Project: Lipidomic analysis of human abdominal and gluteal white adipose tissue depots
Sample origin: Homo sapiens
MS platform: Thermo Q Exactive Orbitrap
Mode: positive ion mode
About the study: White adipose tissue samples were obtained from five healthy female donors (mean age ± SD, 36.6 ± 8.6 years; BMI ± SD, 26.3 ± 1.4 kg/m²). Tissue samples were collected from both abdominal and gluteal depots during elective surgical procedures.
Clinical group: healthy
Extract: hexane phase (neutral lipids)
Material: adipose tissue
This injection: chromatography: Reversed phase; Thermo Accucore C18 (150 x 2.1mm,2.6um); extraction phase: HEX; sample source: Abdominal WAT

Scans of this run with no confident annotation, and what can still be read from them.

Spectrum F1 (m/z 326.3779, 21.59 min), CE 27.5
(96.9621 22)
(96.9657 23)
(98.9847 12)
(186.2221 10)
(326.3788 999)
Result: Tentative composition C22H48N+.

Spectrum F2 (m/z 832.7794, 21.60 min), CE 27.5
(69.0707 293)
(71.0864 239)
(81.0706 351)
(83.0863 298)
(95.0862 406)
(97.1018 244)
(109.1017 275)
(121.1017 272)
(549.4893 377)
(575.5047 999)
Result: Tentative composition C53H102NO5+.
Annotated peaks: 69.0707 = C5H9+; 71.0864 = C5H11+; 81.0706 = C6H9+; 83.0863 = C6H11+; 95.0862 = C7H11+; 97.1018 = C7H13+; 109.1017 = C8H13+; 549.4893 = C35H65O4+; 575.5047 = C37H67O4+

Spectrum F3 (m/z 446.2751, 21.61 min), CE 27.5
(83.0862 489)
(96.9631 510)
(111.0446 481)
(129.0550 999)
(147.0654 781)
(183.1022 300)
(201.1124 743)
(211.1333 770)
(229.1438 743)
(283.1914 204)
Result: Likely formula C22H36O8 ([M+NH4]+, ion C22H40NO8+).
Ranked candidates for C22H36O8 [M+NH4]+: O=C1CCCCC(=O)OCCCCOC(=O)CCCCC(=O)OCCCCCCO1 (in silico) 9%; CC1(C)COC(=O)CCCCC(=O)OCC(C)(C)COC(=O)CCCCC(=O)OC1 4%; O=C1CCCCCCC(=O)OCCCCOC(=O)CCCCC(=O)OCCCCO1 (in silico) 3%; not listed 84%
Annotated peaks: 83.0862 = C6H11+; 111.0446 = C6H7O2+; 129.0550 = C6H9O3+; 147.0654 = C6H11O4+; 183.1022 = C10H15O3+; 201.1124 = C10H17O4+; 211.1333 = C12H19O3+; 229.1438 = C12H21O4+; 283.1914 = C16H27O4+

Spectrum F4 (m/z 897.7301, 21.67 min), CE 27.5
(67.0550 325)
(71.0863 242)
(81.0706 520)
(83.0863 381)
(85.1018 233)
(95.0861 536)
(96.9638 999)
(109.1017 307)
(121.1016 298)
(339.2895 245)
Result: Tentative composition C55H102KO6+. Class: Glycerolipids. This ion alone may not settle the call.
Annotated peaks: 67.0550 = C5H7+; 71.0863 = C5H11+; 81.0706 = C6H9+; 83.0863 = C6H11+; 85.1018 = C6H13+; 95.0861 = C7H11+; 109.1017 = C8H13+

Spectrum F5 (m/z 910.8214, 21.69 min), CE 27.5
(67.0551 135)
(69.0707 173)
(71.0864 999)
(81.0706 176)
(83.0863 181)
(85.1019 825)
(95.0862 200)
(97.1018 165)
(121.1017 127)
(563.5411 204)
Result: Tentative composition C59H108NO5+.
Annotated peaks: 67.0551 = C5H7+; 69.0707 = C5H9+; 71.0864 = C5H11+; 81.0706 = C6H9+; 83.0863 = C6H11+; 85.1019 = C6H13+; 95.0862 = C7H11+; 97.1018 = C7H13+; 563.5411 = C37H71O3+

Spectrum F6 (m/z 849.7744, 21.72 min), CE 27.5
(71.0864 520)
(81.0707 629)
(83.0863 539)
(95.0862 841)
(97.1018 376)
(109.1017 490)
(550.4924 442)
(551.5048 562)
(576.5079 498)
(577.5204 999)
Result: Tentative composition C53H102NO6+.

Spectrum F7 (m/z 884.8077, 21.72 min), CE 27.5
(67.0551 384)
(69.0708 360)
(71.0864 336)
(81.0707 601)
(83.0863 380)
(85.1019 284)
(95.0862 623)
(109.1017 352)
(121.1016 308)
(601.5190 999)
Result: Tentative composition C57H106NO5+. A better scan would help confirm this. The spectrum may be mixed.
Annotated peaks: 67.0551 = C5H7+; 69.0708 = C5H9+; 71.0864 = C5H11+; 81.0707 = C6H9+; 83.0863 = C6H11+; 85.1019 = C6H13+; 95.0862 = C7H11+; 109.1017 = C8H13+

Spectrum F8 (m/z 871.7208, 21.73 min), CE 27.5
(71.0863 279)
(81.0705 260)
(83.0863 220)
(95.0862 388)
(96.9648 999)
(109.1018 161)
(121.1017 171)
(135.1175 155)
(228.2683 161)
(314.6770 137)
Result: Low-mass fragments fit 109.1018 C8H13+, 95.0862 C7H11+, 83.0863 C6H11+, 81.0705 C6H9+, 71.0863 C5H11+. No confident formula. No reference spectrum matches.

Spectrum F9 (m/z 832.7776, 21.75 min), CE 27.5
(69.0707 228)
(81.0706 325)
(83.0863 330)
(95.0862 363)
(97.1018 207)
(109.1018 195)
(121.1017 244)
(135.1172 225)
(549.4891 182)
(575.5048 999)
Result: Tentative composition C53H102NO5+.
Annotated peaks: 69.0707 = C5H9+; 81.0706 = C6H9+; 83.0863 = C6H11+; 95.0862 = C7H11+; 97.1018 = C7H13+; 109.1018 = C8H13+; 549.4891 = C35H65O4+; 575.5048 = C37H67O4+

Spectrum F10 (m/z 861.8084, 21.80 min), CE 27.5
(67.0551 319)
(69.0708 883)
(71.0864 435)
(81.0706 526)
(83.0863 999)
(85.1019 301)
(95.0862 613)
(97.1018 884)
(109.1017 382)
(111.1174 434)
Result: Tentative composition C55H106NO5+.

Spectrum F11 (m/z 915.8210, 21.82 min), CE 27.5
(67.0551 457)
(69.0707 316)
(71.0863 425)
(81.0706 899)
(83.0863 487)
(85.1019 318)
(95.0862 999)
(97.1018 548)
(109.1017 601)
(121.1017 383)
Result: Tentative composition C58H108NO6+.

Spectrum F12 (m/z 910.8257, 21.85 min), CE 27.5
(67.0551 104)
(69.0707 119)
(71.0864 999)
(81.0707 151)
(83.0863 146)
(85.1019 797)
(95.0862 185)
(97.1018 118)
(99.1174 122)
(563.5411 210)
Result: Tentative composition C59H108NO5+.
Annotated peaks: 67.0551 = C5H7+; 69.0707 = C5H9+; 71.0864 = C5H11+; 81.0707 = C6H9+; 83.0863 = C6H11+; 85.1019 = C6H13+; 95.0862 = C7H11+; 97.1018 = C7H13+; 99.1174 = C7H15+; 563.5411 = C37H71O3+

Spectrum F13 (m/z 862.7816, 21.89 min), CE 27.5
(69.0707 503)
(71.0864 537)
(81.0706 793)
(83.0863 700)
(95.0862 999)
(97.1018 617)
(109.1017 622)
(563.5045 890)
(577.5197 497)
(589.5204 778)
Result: Low-mass fragments fit 109.1017 C8H13+, 97.1018 C7H13+, 95.0862 C7H11+, 83.0863 C6H11+, 81.0706 C6H9+, 71.0864 C5H11+, 69.0707 C5H9+. No confident formula. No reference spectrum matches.

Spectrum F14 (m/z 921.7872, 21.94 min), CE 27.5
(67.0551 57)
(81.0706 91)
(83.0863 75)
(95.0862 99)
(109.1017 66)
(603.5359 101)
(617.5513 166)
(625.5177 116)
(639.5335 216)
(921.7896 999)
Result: Tentative composition C58H106NaO6+.
Annotated peaks: 67.0551 = C5H7+; 81.0706 = C6H9+; 83.0863 = C6H11+; 95.0862 = C7H11+; 109.1017 = C8H13+; 625.5177 = C39H70NaO4+; 639.5335 = C40H72NaO4+; 921.7896 = precursor

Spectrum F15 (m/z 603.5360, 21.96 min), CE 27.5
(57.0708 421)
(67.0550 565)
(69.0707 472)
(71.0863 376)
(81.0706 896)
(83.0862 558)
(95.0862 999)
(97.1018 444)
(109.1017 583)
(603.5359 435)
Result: Tentative composition C39H71O4+.
Annotated peaks: 57.0708 = C4H9+; 67.0550 = C5H7+; 69.0707 = C5H9+; 71.0863 = C5H11+; 81.0706 = C6H9+; 83.0862 = C6H11+; 95.0862 = C7H11+; 97.1018 = C7H13+; 109.1017 = C8H13+; 603.5359 = precursor

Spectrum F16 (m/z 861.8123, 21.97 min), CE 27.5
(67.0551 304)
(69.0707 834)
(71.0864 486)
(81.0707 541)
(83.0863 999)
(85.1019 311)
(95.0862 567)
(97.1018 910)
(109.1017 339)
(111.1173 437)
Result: Tentative composition C55H106NO5+.

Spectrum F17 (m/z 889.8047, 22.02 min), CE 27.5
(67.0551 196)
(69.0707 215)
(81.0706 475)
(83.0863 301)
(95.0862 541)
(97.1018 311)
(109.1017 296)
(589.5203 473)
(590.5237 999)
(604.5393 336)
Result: Ion formula C56H106NO6+; adduct and structure open. Class: Glycerolipids. The selected precursor is its M+1 isotope peak.

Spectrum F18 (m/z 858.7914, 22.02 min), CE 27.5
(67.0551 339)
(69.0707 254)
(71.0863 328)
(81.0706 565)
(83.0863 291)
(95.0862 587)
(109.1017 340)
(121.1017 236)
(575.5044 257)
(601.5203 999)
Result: Likely formula C55H100O5 ([M+NH4]+, ion C55H104NO5+).
Annotated peaks: 67.0551 = C5H7+; 69.0707 = C5H9+; 71.0863 = C5H11+; 81.0706 = C6H9+; 83.0863 = C6H11+; 95.0862 = C7H11+; 109.1017 = C8H13+; 575.5044 = C37H67O4+; 601.5203 = C39H69O4+

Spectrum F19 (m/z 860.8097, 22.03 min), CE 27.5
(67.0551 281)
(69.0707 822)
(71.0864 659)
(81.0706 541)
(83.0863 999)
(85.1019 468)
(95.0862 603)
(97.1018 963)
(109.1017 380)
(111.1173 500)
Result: Likely formula C55H102O5 ([M+NH4]+, ion C55H106NO5+). Class: Glycerolipids.
Annotated peaks: 67.0551 = C5H7+; 69.0707 = C5H9+; 71.0864 = C5H11+; 81.0706 = C6H9+; 83.0863 = C6H11+; 85.1019 = C6H13+; 95.0862 = C7H11+; 97.1018 = C7H13+; 109.1017 = C8H13+; 111.1173 = C8H15+

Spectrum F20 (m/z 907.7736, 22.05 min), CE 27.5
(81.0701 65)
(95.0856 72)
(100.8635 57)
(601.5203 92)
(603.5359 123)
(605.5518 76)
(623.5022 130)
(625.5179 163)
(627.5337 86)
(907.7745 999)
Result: Likely formula C57H104O6 ([M+Na]+, ion C57H104NaO6+).
Annotated peaks: 81.0701 = C6H9+; 95.0856 = C7H11+; 623.5022 = C39H68NaO4+; 625.5179 = C39H70NaO4+; 627.5337 = C39H72NaO4+; 907.7745 = precursor

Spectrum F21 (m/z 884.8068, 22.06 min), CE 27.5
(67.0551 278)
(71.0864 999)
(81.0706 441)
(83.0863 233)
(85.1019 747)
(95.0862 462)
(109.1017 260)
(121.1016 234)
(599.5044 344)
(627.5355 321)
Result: Tentative composition C57H106NO5+.
Annotated peaks: 67.0551 = C5H7+; 71.0864 = C5H11+; 81.0706 = C6H9+; 83.0863 = C6H11+; 85.1019 = C6H13+; 95.0862 = C7H11+; 109.1017 = C8H13+; 599.5044 = C39H67O4+

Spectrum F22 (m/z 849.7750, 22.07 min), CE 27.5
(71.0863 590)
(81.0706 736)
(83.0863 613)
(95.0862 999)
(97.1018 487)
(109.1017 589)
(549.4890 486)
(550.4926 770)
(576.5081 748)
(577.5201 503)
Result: Tentative composition C53H102NO6+.

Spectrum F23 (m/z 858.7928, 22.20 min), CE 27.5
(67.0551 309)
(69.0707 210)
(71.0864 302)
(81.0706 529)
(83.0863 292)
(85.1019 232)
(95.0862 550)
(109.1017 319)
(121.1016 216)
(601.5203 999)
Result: Likely formula C55H100O5 ([M+NH4]+, ion C55H104NO5+).
Annotated peaks: 67.0551 = C5H7+; 69.0707 = C5H9+; 71.0864 = C5H11+; 81.0706 = C6H9+; 83.0863 = C6H11+; 85.1019 = C6H13+; 95.0862 = C7H11+; 109.1017 = C8H13+; 601.5203 = C39H69O4+

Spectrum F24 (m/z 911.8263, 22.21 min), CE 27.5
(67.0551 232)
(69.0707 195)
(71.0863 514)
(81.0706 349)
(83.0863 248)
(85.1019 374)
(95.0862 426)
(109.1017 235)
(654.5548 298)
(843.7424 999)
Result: Low-mass fragments fit 109.1017 C8H13+, 95.0862 C7H11+, 85.1019 C6H13+, 83.0863 C6H11+, 81.0706 C6H9+, 71.0863 C5H11+, 69.0707 C5H9+, 67.0551 C5H7+. No confident formula. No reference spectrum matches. The spectrum may be mixed.

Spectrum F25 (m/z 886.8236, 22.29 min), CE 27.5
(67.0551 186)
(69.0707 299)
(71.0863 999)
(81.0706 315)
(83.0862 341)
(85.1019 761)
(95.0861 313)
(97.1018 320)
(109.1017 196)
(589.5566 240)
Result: Likely formula C57H104O5 ([M+NH4]+, ion C57H108NO5+).
Annotated peaks: 67.0551 = C5H7+; 69.0707 = C5H9+; 71.0863 = C5H11+; 81.0706 = C6H9+; 83.0862 = C6H11+; 85.1019 = C6H13+; 95.0861 = C7H11+; 97.1018 = C7H13+; 109.1017 = C8H13+; 589.5566 = C39H73O3+

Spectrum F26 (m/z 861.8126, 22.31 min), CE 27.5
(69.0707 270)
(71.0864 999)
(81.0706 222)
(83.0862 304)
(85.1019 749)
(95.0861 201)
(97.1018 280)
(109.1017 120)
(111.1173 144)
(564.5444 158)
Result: Tentative composition C55H106NO5+.

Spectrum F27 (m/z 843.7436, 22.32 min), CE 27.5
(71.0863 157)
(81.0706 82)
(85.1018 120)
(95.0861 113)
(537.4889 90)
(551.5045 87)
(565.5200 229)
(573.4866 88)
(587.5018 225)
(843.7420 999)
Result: Tentative composition C52H100NaO6+.
Annotated peaks: 71.0863 = C5H11+; 81.0706 = C6H9+; 85.1018 = C6H13+; 95.0861 = C7H11+; 573.4866 = C35H66NaO4+; 587.5018 = C36H68NaO4+; 843.7420 = precursor

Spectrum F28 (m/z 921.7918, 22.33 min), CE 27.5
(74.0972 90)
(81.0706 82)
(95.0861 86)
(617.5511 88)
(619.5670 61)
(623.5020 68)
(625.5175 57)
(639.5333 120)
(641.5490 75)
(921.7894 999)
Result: Likely formula C58H106O6 ([M+Na]+, ion C58H106NaO6+). Class: Glycerolipids.
Annotated peaks: 81.0706 = C6H9+; 95.0861 = C7H11+; 617.5511 = C38H74NaO4+; 623.5020 = C39H68NaO4+; 639.5333 = C40H72NaO4+; 641.5490 = C40H74NaO4+; 921.7894 = precursor

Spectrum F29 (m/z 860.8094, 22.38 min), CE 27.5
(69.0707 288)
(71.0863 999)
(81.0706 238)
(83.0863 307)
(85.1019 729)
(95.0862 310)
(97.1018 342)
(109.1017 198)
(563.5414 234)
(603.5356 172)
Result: Likely formula C55H102O5 ([M+NH4]+, ion C55H106NO5+). Class: Glycerolipids.
Annotated peaks: 69.0707 = C5H9+; 71.0863 = C5H11+; 81.0706 = C6H9+; 83.0863 = C6H11+; 85.1019 = C6H13+; 95.0862 = C7H11+; 97.1018 = C7H13+; 109.1017 = C8H13+; 563.5414 = C37H71O3+; 603.5356 = C39H71O4+

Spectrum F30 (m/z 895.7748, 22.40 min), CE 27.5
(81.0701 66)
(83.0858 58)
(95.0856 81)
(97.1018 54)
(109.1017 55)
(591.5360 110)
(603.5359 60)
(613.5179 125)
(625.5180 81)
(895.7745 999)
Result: Likely formula C56H104O6 ([M+Na]+, ion C56H104NaO6+). Class: Glycerolipids. A better scan would help confirm this.
Annotated peaks: 81.0701 = C6H9+; 83.0858 = C6H11+; 95.0856 = C7H11+; 97.1018 = C7H13+; 109.1017 = C8H13+; 613.5179 = C38H70NaO4+; 625.5180 = C39H70NaO4+; 895.7745 = precursor

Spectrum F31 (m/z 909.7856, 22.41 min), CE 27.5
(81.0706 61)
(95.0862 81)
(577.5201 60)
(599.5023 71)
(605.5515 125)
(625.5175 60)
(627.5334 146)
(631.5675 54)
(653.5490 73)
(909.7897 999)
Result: Likely formula C57H106O6 ([M+Na]+, ion C57H106NaO6+).
Annotated peaks: 81.0706 = C6H9+; 95.0862 = C7H11+; 599.5023 = C37H68NaO4+; 625.5175 = C39H70NaO4+; 627.5334 = C39H72NaO4+; 653.5490 = C41H74NaO4+; 909.7897 = precursor

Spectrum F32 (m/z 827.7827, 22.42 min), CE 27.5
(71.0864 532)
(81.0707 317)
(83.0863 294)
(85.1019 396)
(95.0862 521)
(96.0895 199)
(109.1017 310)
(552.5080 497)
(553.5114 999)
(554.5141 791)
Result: Low-mass fragments fit 109.1017 C8H13+, 95.0862 C7H11+, 85.1019 C6H13+, 83.0863 C6H11+, 81.0707 C6H9+, 71.0864 C5H11+. No confident formula. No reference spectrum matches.

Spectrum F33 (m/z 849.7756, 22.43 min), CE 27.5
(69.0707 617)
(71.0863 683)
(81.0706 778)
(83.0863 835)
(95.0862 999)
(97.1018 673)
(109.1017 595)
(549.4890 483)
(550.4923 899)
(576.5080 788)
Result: Tentative composition C53H102NO6+.

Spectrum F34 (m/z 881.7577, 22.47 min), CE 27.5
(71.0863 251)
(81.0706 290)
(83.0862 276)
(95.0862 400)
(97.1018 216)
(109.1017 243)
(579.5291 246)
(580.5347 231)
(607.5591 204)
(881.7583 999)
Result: Tentative composition C55H102NaO6+.
Annotated peaks: 71.0863 = C5H11+; 81.0706 = C6H9+; 83.0862 = C6H11+; 95.0862 = C7H11+; 97.1018 = C7H13+; 109.1017 = C8H13+; 881.7583 = precursor
